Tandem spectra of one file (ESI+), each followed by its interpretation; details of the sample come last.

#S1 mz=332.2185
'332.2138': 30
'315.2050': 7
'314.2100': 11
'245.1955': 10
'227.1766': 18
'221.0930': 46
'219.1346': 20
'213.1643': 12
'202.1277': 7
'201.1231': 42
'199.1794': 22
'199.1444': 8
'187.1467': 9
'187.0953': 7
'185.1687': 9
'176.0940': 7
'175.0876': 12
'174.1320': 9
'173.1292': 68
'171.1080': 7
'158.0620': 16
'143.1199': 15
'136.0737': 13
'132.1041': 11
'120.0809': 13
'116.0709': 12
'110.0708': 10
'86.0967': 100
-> Ion C15H30N3O5+, likely [M+H]+ of C15H29N3O5; structure open. Confidence 0.89. RT 159 s.
Assigned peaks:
- 86.0967 C5H12N+
- 110.0708 C5H8N3+
- 116.0709 C5H10NO2+
- 120.0809 C8H10N+
- 173.1292 C8H17N2O2+ loss of C7H13NO3
- 175.0876 C10H11N2O+ loss of C5H19NO4
- 187.1467 C14H19+ loss of CH11N3O5
- 199.1444 C10H19N2O2+ loss of C5H11NO3
- 199.1794 C11H23N2O+ loss of C4H7NO4
- 201.1231 C9H17N2O3+ loss of C6H13NO2
- 219.1346 C9H19N2O4+ loss of C6H11NO
- 227.1766 C12H23N2O2+ loss of C3H7NO3
- 314.2100 C15H28N3O4+ loss of H2O

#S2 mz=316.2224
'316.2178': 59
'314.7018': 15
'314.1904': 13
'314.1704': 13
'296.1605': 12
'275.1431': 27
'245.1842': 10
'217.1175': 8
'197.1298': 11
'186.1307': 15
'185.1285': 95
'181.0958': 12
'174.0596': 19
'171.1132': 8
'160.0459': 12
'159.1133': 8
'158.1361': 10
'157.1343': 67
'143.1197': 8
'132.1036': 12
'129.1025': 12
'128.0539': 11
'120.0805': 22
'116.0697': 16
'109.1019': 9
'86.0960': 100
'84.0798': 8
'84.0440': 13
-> Small ions: 116.0697 C5H10NO2+, 109.1019 C8H13+, 86.0960 C5H12N+, 84.0798 C5H10N+. Often a marker: 86.0960 (leucine or isoleucine immonium); isomers are possible. Formula candidates: C15H30N3O4+ (55% of fragment height). RT 160 s.

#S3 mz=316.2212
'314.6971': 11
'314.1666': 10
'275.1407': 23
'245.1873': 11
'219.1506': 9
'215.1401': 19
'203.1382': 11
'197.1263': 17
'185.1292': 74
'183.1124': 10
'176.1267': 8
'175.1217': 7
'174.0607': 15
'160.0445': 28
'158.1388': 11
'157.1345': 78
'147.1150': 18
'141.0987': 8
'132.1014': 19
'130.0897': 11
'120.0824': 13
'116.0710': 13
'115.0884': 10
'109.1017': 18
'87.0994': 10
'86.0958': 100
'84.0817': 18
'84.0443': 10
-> Ion C15H30N3O4+, likely [M+H]+ of C15H29N3O4; structure open. A better scan would help confirm this. Confidence 0.88. RT 159 s.
Assigned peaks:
- 84.0443 C4H6NO+
- 84.0817 C5H10N+
- 86.0958 C5H12N+
- 109.1017 C8H13+
- 116.0710 C5H10NO2+
- 132.1014 C6H14NO2+ loss of C9H16N2O2
- 157.1345 C8H17N2O+ loss of C7H13NO3
- 183.1124 C9H15N2O2+ loss of C6H15NO2
- 185.1292 C9H17N2O2+ loss of C6H13NO2
- 203.1382 C9H19N2O3+ loss of C6H11NO
- 215.1401 C10H19N2O3+ loss of C5H11NO
- 219.1506 C13H19N2O+ loss of C2H11NO3
- 245.1873 C12H25N2O3+ loss of C3H5NO

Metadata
Organism or sample type: Mus musculus
Acquired on: maXis
Genotype: Iga knockout
Time: 11 months
Method: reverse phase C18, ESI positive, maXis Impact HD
Health: NASH, obesity, HCC, no IgA, ABX
Strain: C57Bl/6
Extract: ethanol-water (9:1)
Treatment: high-fat diet
Antibiotics: ampicillin, vancomycin, neomycin, metronidazole
Material: feces
Data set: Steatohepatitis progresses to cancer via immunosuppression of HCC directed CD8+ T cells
